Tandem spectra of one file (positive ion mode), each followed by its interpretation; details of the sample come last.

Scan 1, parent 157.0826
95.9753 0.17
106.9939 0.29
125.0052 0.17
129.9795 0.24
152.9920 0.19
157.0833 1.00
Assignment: Ion formula probably C6H14NaO3+. This spectrum alone may not be enough to confirm it. tR 52 s.

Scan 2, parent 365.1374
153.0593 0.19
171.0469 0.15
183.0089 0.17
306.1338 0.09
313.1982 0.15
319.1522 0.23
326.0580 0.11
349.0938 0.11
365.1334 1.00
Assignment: Ion formula probably C20H22NaO5+. This ion alone may not settle the call. tR 57 s.

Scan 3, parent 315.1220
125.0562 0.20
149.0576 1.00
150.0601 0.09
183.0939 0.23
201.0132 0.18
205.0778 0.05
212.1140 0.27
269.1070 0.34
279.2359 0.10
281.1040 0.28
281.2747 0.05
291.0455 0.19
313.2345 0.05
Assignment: Ion formula C18H19O5+; adduct and structure open. This scan alone may not settle the call. Some main peaks are unassigned, so the spectrum may be mixed. tR 58 s.

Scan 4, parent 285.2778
85.1018 0.16 "C6H13+"
95.0855 0.37 "C7H11+"
111.1163 0.13 "C8H15+"
115.0744 0.19 "C6H11O2+"
144.1104 0.09
206.2312 0.05
225.0365 0.12
243.2350 0.06
245.0662 0.09
251.2357 0.17 "C17H31O+ (CH6O lost)"
263.0252 0.11
267.1606 0.21
267.2663 0.11 "C18H35O+ (H2O lost)"
285.2790 1.00 "C18H37O2+ precursor"
Assignment: C18H37O2+; most likely C18H36O2 as [M+H]+. No structure assigned. tR 65 s.
Ranked candidates for C18H36O2 [M+H]+: Palmityl acetate, CCCCCCCCCCCCCCCCOC(C)=O (32%) | 2-(4,4-dimethylpentan-2-yl)-5,7,7-trimethyloctanoic acid, CC(CCC(C(=O)O)C(C)CC(C)(C)C)CC(C)(C)C (8%) | 6,14-dimethyl-hexadecanoic acid, CCC(C)CCCCCCCC(C)CCCCC(=O)O (4%) | not listed (56%)

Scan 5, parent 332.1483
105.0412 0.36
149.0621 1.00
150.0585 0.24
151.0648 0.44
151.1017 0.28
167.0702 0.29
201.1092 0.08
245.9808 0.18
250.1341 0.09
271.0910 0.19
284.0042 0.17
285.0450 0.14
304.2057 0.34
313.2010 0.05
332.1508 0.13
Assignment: Ion formula probably C18H22NO5+. This scan alone may not settle the call. Some main peaks are unassigned, so the spectrum may be mixed. tR 68 s.

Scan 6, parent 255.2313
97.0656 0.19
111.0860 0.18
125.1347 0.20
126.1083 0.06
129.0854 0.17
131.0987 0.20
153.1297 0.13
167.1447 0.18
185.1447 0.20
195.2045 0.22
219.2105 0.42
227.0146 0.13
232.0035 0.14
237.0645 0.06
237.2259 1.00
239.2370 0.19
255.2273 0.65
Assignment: Losses from the precursor: 2 H2O to 219.2105. Fragments with one fitting formula: 97.0656 C6H9O+. No confident formula. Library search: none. tR 73 s.

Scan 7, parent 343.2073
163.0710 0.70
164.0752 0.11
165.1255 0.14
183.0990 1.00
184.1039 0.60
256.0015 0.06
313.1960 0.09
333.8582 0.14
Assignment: Ion formula probably C16H32NaO6+. This scan alone may not settle the call. Some main peaks are unassigned, so the spectrum may be mixed. tR 79 s.

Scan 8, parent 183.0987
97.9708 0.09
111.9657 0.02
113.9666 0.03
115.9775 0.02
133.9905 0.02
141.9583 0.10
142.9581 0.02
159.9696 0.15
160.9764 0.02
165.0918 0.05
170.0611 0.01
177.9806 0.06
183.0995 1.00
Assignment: Likely inorganic or metal-containing ion. tR 81 s.

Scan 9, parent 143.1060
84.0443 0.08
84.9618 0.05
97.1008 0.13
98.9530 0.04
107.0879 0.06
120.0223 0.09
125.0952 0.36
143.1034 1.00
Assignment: Losses from the precursor: H2O to 125.0952, CH2O2 to 97.1008. Fragments with one fitting formula: 97.1008 C7H13+, 84.0443 C4H6NO+. No confident formula. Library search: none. tR 87 s.

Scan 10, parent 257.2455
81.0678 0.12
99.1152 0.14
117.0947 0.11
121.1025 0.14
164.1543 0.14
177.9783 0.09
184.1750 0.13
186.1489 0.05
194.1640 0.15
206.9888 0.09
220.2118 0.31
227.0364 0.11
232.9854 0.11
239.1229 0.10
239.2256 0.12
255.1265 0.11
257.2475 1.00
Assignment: Ion formula probably C16H33O2+. This scan alone may not settle the call. Some main peaks are unassigned, so the spectrum may be mixed. tR 87 s.

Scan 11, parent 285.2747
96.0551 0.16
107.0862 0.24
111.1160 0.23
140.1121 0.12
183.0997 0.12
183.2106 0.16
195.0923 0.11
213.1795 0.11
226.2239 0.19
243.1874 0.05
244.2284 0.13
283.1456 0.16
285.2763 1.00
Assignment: No confident formula. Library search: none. tR 88 s.

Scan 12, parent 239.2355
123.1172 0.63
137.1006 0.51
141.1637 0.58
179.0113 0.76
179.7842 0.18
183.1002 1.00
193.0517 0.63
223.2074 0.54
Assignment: Ion formula probably C16H31O+. This scan alone may not settle the call. tR 91 s.

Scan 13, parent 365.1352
163.0700 0.09
167.0677 0.08 "C7H12NaO3+"
199.0963 0.12 "C10H15O4+"
201.1708 0.04
205.0822 0.10 "C10H14NaO3+"
206.0894 0.13
263.0845 0.10
289.2857 0.07
299.1178 0.07
317.0308 0.05
363.2323 0.03
365.1364 1.00 "C20H22NaO5+ precursor"
Assignment: Tentatively Di(propylene glycol) dibenzoate, CC(COCC(C)OC(=O)c1ccccc1)OC(=O)c1ccccc1 or a related isomer (C20H22O5, [M+Na]+). This ion alone may not settle the call. tR 92 s.

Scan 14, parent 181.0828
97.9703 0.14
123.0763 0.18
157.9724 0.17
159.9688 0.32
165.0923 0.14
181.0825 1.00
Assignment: Likely inorganic or metal-containing ion. This scan alone may not settle the call. tR 104 s.

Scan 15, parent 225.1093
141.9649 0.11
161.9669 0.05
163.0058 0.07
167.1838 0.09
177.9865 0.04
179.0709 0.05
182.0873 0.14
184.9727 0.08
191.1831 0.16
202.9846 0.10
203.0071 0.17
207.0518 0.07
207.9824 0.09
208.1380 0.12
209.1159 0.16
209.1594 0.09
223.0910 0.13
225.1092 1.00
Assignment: Ion formula probably C10H18NaO4+. This scan alone may not settle the call. tR 104 s.

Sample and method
MS platform: maXis
Run type: blank
Dataset: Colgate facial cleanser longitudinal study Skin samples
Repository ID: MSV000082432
